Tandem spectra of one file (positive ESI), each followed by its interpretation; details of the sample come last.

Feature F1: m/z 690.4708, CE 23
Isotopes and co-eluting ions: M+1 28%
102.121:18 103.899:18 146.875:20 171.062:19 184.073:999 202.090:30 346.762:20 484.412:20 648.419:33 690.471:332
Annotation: Likely the lipid PS 30:0 (C36H70NO10P, [M+H-H2O]+). This scan alone may not settle the call. (p = 0.74). Observed at 318 s.
Fragment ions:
  690.471 C36H69NO9P+ (precursor)
  184.073 C5H15NO4P+

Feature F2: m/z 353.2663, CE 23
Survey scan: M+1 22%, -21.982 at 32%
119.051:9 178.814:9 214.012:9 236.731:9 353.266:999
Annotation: Best ion formula, uncertain: C19H38NaO4+. This ion alone may not settle the call. Observed at 319 s.

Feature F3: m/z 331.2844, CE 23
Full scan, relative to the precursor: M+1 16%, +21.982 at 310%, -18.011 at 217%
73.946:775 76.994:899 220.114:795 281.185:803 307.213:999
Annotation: Best ion formula, uncertain: C19H39O4+. This scan alone may not settle the call. Much of the strong signal is not assigned to this ion. Observed at 319 s.

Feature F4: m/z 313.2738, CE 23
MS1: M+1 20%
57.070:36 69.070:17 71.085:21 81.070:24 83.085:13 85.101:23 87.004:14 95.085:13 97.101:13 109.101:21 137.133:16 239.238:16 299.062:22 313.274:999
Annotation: Likely the lipid MG 16:0 (C19H38O4, [M+H-H2O]+). (p = 0.86). Observed at 319 s.
Fragment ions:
  313.274 C19H37O3+ (precursor)
  239.238 C16H31O+ (C3H6O2 lost)
  137.133 C10H17+
  109.101 C8H13+
  97.101 C7H13+
  95.085 C7H11+
  85.101 C6H13+
  83.085 C6H11+
  81.070 C6H9+
  71.085 C5H11+
  69.070 C5H9+
  57.070 C4H9+

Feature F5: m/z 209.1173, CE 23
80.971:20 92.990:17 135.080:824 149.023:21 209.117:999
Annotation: C12H17O3+; most likely C12H16O3 as [M+H]+. No structure assigned. (p = 0.78). Observed at 320 s.
Fragment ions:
  209.117 C12H17O3+ (precursor)
  135.080 C9H11O+ (C3H6O2 lost)

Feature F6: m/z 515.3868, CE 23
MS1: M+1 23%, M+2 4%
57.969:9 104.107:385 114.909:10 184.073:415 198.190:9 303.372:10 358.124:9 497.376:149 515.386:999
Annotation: Tentative formulas, best first: C28H55N2O4S+ 0.26. Neutral losses: H2O to 497.376. Observed at 320 s.

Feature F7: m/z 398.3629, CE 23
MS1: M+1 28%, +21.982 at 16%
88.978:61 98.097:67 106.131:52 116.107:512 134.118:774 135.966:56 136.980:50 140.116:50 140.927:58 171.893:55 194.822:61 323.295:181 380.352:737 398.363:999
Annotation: Tentatively the lipid FA 18:1 amide of diisopropanolamine (C24H47NO3, [M+H]+). (p = 0.61). Observed at 320 s.
Fragment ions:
  398.363 C24H48NO3+ (precursor)
  380.352 C24H46NO2+ (H2O lost)
  323.295 C21H39O2+ (C3H9NO lost)
  134.118 C6H16NO2+
  116.107 C6H14NO+
  98.097 C6H12N+

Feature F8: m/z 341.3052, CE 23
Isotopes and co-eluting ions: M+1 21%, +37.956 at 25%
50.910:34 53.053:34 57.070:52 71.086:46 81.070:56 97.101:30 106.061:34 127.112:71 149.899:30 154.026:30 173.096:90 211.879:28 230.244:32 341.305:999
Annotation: Composition C21H41O3+; not identified further. Observed at 320 s.

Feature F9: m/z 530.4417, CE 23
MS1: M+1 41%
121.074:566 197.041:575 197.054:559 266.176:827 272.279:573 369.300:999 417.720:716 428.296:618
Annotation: Best ion formula, uncertain: C30H60NO6+. This scan alone may not settle the call. Much of the strong signal is not assigned to this ion. Observed at 321 s.

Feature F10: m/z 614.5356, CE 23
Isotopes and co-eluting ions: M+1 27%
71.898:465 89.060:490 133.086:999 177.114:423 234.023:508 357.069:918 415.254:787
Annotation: Composition C36H72NO6+; not identified further. This scan alone may not settle the call. Much of the strong signal is not assigned to this ion. Observed at 321 s.

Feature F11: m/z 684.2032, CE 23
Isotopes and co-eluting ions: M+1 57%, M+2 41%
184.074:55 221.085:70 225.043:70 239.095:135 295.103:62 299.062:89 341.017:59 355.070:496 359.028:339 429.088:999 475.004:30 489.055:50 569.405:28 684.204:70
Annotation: Likely siloxane background ion. (p = 0.95). Observed at 322 s.

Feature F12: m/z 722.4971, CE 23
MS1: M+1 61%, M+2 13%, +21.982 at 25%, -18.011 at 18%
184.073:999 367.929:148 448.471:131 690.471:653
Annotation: Best ion formula, uncertain: C37H73NO10P+. Likely class: Glycerophospholipids. (p = 0.82). Observed at 322 s.
Fragment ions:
  690.471 C36H69NO9P+ (CH4O lost)
  184.073 C5H15NO4P+

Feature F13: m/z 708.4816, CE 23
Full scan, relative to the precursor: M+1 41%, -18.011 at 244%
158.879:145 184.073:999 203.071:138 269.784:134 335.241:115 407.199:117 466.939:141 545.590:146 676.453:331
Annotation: Best ion formula, uncertain: C36H71NO10P+. (p = 0.57). Observed at 323 s.
Fragment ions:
  676.453 C35H67NO9P+ (CH4O lost)
  203.071 C12H11O3+
  184.073 C5H15NO4P+

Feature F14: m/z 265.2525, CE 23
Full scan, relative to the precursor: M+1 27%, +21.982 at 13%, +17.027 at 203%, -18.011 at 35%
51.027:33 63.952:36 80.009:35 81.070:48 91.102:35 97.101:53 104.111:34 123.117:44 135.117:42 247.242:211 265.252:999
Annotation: C18H33O+; most likely C18H32O as [M+H]+. No structure assigned. (p = 0.74). Observed at 323 s.
Fragment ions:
  265.252 C18H33O+ (precursor)
  247.242 C18H31+ (H2O lost)
  135.117 C10H15+
  123.117 C9H15+
  97.101 C7H13+
  81.070 C6H9+

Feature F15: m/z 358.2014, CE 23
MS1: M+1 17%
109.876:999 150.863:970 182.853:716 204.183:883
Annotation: Best ion formula, uncertain: C21H28NO4+. This scan alone may not settle the call. Observed at 324 s.

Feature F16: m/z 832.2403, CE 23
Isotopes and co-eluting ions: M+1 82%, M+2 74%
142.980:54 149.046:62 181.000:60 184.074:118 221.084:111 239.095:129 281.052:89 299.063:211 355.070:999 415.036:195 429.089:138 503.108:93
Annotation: Likely siloxane background ion. (p = 0.95). Observed at 325 s.

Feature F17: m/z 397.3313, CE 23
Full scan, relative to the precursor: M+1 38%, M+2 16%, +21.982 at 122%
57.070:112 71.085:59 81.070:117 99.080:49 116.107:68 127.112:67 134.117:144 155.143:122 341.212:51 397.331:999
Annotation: Composition C24H45O4+; not identified further. (p = 1.00). Observed at 325 s.
Fragment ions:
  397.331 C24H45O4+ (precursor)
  155.143 C10H19O+
  127.112 C8H15O+
  99.080 C6H11O+
  81.070 C6H9+
  71.085 C5H11+
  57.070 C4H9+

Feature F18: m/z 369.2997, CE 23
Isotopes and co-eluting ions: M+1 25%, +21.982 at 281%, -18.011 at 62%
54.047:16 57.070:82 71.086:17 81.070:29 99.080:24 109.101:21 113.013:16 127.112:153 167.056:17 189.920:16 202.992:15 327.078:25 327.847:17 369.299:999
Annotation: Best ion formula, uncertain: C22H41O4+. Observed at 325 s.
Fragment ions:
  369.299 C22H41O4+ (precursor)
  127.112 C8H15O+
  109.101 C8H13+
  99.080 C6H11O+
  81.070 C6H9+
  71.086 C5H11+
  57.070 C4H9+

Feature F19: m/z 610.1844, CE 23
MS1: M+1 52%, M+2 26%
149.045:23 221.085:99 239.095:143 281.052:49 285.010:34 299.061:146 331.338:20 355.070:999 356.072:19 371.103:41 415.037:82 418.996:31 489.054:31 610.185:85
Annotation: Likely siloxane background ion. (p = 0.95). Observed at 326 s.

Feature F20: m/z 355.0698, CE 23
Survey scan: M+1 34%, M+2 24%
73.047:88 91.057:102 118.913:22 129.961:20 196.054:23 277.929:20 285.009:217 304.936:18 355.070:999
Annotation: Likely siloxane background ion. (p = 0.95). Observed at 327 s.

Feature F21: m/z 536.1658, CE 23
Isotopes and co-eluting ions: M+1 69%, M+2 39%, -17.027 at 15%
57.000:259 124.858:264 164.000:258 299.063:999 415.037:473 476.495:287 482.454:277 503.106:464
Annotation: Likely siloxane background ion. This scan alone may not settle the call. (p = 0.93). Observed at 327 s.

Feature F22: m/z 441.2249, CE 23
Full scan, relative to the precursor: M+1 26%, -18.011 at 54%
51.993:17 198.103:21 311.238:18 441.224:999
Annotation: Best ion formula, uncertain: C24H34NaO6+. (p = 0.60). Observed at 328 s.
Fragment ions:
  441.224 C24H34NaO6+ (precursor)
  311.238 C22H31O+
  198.103 C14H14O+•

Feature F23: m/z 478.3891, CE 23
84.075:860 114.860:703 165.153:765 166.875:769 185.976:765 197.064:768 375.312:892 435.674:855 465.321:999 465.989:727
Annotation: Best ion formula, uncertain: C29H52NO4+. Much of the strong signal is not assigned to this ion. The spectrum may be mixed. Observed at 328 s.

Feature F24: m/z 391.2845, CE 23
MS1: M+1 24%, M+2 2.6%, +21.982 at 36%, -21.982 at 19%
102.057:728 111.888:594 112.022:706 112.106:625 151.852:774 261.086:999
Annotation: Best ion formula, uncertain: C24H39O4+. This scan alone may not settle the call. Much of the strong signal is not assigned to this ion. Observed at 328 s.

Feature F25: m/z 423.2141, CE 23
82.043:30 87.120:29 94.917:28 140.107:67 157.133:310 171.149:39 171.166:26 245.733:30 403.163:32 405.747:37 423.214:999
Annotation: Unassigned. The spectrum may be mixed. Observed at 330 s.

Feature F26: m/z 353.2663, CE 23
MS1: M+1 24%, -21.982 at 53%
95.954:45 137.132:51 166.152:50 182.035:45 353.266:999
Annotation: Best ion formula, uncertain: C19H38NaO4+. This ion alone may not settle the call. Observed at 330 s.

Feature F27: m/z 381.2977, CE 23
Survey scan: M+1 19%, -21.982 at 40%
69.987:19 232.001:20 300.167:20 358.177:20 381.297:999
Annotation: Best ion formula, uncertain: C21H42NaO4+. This ion alone may not settle the call. Observed at 331 s.

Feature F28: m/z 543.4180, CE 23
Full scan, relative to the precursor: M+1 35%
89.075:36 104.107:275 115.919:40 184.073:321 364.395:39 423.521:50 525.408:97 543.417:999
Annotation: Tentative formulas, best first: C30H59N2O4S+ 0.11. Neutral losses: H2O to 525.408. Observed at 331 s.

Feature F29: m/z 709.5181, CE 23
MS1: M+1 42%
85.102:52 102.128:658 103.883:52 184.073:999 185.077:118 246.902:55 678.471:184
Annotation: No annotation. Observed at 332 s.

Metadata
Species: Homo sapiens
Acquired on: Thermo Orbitrap Exploris 240
Time: 72 hours post infection
Strain: HFF-hTERT fibroblasts
Material: cultured fibroblast cells
Treatment: mock infection
Sample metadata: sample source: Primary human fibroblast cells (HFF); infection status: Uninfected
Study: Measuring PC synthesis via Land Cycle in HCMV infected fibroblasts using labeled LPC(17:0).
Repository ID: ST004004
